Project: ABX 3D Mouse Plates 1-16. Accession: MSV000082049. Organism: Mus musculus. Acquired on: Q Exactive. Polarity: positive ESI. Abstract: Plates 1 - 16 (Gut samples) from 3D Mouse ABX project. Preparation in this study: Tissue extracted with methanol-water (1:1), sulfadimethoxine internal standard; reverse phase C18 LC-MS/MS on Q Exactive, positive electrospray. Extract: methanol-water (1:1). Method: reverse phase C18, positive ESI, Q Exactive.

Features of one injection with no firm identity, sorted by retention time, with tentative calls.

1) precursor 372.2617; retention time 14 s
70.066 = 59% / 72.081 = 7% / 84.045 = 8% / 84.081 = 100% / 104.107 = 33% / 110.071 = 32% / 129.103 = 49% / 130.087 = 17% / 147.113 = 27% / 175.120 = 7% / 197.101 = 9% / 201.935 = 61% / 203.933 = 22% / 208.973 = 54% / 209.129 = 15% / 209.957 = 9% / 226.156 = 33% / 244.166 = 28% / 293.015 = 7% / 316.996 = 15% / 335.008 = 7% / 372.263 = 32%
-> Ion formula probably C17H34N5O4+. Another ion of the same compound would help confirm this.

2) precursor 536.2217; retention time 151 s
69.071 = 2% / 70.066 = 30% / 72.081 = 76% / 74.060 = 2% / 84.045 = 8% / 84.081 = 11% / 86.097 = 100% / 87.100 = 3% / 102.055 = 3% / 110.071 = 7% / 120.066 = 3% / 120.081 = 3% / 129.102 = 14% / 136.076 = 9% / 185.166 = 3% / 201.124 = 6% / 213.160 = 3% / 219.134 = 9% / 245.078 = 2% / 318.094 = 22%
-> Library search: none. Formula candidates: C20H34N5O12+ (97% of fragment height). Fragments with one fitting formula: 129.102 C6H13N2O+, 86.097 C5H12N+, 84.081 C5H10N+, 72.081 C4H10N+, 70.066 C4H8N+.

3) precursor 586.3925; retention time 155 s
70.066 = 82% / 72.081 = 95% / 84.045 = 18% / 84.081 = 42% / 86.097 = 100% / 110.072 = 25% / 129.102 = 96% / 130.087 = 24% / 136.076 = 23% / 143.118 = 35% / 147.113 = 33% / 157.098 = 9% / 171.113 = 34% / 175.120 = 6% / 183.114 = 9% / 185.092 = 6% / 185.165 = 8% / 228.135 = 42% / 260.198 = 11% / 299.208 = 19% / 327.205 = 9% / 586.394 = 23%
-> Fragments: 129.102 C6H13N2O+, 86.097 C5H12N+. Tentatively CCC(C)C(NC(=O)C(CC(C)C)NC(=O)CNC(=O)C(N)C(C)C)C(=O)NCC(=O)NC(CCCCN)C(=O)O or a related isomer (C27H51N7O7, [M+H]+).

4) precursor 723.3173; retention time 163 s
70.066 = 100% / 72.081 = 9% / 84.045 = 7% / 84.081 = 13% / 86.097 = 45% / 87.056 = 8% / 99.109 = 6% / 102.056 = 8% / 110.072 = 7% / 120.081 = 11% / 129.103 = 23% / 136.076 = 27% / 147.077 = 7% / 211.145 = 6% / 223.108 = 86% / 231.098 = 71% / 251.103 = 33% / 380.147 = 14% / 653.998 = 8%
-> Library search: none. Formula candidates: C31H51N2O17+ (91% of fragment height). Fragments with one fitting formula: 136.076 C8H10NO+, 129.103 C6H13N2O+, 86.097 C5H12N+, 84.081 C5H10N+, 70.066 C4H8N+.

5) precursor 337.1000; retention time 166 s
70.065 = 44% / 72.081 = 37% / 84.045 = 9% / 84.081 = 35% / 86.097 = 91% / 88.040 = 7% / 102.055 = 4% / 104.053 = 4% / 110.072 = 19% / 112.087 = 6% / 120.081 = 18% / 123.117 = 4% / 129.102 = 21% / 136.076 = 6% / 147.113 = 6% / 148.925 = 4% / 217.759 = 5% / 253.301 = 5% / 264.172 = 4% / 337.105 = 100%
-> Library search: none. Formula candidates: C10H17N4O9+ (85% of fragment height). Fragments with one fitting formula: 129.102 C6H13N2O+, 86.097 C5H12N+, 84.081 C5H10N+, 72.081 C4H10N+, 70.065 C4H8N+.

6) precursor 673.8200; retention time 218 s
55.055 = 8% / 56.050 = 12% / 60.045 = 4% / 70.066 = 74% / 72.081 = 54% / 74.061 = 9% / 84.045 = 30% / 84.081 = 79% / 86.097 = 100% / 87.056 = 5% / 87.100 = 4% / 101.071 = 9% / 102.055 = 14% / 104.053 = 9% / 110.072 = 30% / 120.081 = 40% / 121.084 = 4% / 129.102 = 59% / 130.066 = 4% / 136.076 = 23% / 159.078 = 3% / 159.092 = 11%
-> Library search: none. No confident formula. Fragments with one fitting formula: 129.102 C6H13N2O+, 86.097 C5H12N+, 84.081 C5H10N+, 72.081 C4H10N+, 70.066 C4H8N+.

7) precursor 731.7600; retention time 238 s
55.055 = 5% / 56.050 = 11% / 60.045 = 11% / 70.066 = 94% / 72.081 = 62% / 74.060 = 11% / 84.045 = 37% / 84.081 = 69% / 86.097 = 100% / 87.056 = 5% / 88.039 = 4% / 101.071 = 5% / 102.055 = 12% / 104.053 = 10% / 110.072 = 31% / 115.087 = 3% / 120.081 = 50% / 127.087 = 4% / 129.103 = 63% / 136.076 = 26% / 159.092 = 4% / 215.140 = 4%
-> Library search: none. No confident formula. Fragments with one fitting formula: 129.103 C6H13N2O+, 86.097 C5H12N+, 84.081 C5H10N+, 72.081 C4H10N+, 70.066 C4H8N+.

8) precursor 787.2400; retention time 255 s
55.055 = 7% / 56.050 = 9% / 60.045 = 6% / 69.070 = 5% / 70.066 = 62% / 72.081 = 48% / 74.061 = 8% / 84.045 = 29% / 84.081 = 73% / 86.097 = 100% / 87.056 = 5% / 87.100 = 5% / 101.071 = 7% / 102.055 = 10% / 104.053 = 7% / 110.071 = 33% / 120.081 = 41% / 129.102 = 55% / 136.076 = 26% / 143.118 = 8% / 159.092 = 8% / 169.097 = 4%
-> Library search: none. No confident formula. Fragments with one fitting formula: 129.102 C6H13N2O+, 86.097 C5H12N+, 84.081 C5H10N+, 72.081 C4H10N+, 70.066 C4H8N+.
